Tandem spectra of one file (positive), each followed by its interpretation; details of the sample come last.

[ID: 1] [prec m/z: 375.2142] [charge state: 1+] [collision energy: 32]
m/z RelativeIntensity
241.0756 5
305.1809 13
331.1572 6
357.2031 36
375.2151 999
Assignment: Tentatively Prostaglandin E2, CCCCCC(O)C=CC1C(O)CC(=O)C1CC=CCCCC(=O)O or a related isomer (C20H32O5, [M+Na]+). Confidence 0.52. Retention 12.4 min.
Peak formulas, by exact mass: 375.2151 precursor; 357.2031 C20H30NaO4+ (loss of H2O)
Possible structures for C20H32O5 [M+Na]+ (probability): Prostaglandin E2, CCCCCC(O)C=CC1C(O)CC(=O)C1CC=CCCCC(=O)O: 41%; PGI2, CCCCCC(O)C=CC1C(O)CC2OC(=CCCCC(=O)O)CC21: 18%; PGD2 (LMFA03010004), CCCCCC(O)C=CC1C(=O)CC(O)C1CC=CCCCC(=O)O: 7%; CCCCCC1C(=O)CC(O)C1C=CC(O)CC=CCCCC(=O)O: 5%; something else: 29%

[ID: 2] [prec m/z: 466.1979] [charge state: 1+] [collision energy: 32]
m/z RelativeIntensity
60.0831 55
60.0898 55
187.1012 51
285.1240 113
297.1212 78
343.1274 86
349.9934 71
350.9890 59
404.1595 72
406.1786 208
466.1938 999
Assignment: Formula candidates: C23H30F2N3O3S+ 0.44. Retention 12.4 min.

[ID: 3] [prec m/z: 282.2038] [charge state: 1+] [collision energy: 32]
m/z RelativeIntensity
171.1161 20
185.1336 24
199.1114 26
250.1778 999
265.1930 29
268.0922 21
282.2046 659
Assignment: Precursor loses CH4O to 250.1778. Retention 12.4 min.

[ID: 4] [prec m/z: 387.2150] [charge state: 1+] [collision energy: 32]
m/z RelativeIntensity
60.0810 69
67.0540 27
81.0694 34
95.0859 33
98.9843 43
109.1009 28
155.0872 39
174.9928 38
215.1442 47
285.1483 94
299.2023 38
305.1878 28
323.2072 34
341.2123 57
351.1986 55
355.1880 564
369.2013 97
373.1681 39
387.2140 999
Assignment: C21H32NaO5+; most likely C21H32O5 as [M+Na]+. No structure assigned. Confidence 0.82. Retention 12.4 min.
Peak formulas, by exact mass: 387.2140 precursor; 355.1880 C20H28NaO4+ (loss of CH4O); 285.1483 C18H21O3+; 215.1442 C15H19O+; 109.1009 C8H13+; 95.0859 C7H11+; 81.0694 C6H9+; 67.0540 C5H7+

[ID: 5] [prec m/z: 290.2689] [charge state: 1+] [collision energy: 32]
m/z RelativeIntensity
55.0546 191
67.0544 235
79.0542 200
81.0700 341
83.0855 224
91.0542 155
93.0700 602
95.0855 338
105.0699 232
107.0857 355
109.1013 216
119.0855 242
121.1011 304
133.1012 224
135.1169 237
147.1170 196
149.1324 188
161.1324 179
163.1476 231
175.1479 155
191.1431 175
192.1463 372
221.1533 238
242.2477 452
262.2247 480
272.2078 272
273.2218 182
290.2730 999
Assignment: Fragments with one fitting formula: 83.0855 C6H11+, 81.0700 C6H9+, 79.0542 C6H7+, 67.0544 C5H7+, 55.0546 C4H7+. The spectrum may be mixed. Retention 12.4 min.

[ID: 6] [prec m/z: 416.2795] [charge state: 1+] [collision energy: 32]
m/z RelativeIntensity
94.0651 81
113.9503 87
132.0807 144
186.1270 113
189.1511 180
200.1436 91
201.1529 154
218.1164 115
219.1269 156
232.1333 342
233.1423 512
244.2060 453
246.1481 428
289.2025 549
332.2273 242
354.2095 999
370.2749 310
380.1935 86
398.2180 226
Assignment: Ion formula C25H38NO4+; adduct and structure open. A better scan would help confirm this. Retention 12.4 min.

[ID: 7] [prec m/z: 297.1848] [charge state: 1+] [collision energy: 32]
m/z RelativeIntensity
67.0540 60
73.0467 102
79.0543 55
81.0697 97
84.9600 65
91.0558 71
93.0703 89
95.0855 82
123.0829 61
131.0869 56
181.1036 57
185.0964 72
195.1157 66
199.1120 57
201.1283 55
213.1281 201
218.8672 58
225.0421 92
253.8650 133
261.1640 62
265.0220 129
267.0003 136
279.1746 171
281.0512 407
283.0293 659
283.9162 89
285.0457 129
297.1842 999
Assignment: Ion formula probably C20H25O2+. May be an in-source fragment. The spectrum may be mixed. Retention 12.4 min.

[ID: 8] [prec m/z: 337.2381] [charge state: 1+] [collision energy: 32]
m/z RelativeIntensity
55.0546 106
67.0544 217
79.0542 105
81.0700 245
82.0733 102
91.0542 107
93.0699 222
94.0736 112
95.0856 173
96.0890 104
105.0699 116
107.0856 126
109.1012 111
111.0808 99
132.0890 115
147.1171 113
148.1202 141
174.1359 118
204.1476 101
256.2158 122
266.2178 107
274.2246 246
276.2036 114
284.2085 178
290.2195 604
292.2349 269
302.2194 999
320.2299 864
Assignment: Fragments with one fitting formula: 147.1171 C11H15+, 111.0808 C7H11O+, 109.1012 C8H13+, 107.0856 C8H11+, 105.0699 C8H9+, 95.0856 C7H11+, 93.0699 C7H9+, 91.0542 C7H7+, 81.0700 C6H9+, 79.0542 C6H7+, 67.0544 C5H7+, 55.0546 C4H7+. Retention 12.4 min.

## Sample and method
Instrument: Thermo Q Exactive HF-X Orbitrap
Preparation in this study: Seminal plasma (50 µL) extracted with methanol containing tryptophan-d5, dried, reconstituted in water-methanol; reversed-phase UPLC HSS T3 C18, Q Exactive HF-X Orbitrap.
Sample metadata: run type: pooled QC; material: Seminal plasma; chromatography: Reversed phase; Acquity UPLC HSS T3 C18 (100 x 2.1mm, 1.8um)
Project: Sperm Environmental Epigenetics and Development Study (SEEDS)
